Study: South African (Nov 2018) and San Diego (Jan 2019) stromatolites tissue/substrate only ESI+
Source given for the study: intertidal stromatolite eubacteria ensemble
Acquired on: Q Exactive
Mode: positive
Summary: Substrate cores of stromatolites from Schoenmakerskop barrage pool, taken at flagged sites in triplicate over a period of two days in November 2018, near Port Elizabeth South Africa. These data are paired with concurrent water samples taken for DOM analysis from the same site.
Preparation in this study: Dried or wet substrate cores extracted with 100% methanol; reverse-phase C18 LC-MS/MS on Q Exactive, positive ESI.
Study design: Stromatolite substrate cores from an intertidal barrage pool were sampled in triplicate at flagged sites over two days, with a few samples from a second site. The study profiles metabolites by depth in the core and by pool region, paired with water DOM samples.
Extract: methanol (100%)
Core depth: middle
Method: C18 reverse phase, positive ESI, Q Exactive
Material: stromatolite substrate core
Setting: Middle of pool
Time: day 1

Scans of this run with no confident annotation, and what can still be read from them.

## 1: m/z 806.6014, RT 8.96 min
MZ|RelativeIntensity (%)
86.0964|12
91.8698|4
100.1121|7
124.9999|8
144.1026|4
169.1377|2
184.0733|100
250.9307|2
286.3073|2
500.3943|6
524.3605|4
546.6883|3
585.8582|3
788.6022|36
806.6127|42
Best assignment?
Small ions: 100.1121 C6H14N+, 86.0964 C5H12N+. No confident formula. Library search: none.

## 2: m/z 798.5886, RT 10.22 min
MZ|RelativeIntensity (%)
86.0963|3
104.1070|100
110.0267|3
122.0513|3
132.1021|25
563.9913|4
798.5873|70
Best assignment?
Best ion formula, uncertain: C48H80NO8+.
Annotated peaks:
- m/z 104.1070 C5H14NO+
- m/z 132.1021 C6H14NO2+
- m/z 798.5873 precursor

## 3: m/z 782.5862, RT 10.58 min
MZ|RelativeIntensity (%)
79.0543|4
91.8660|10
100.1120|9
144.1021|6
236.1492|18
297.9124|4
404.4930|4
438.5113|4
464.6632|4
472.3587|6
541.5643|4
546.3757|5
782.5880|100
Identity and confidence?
Small ions: 144.1021 C7H14NO2+, 100.1120 C6H14N+, 79.0543 C6H7+. No confident formula. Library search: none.
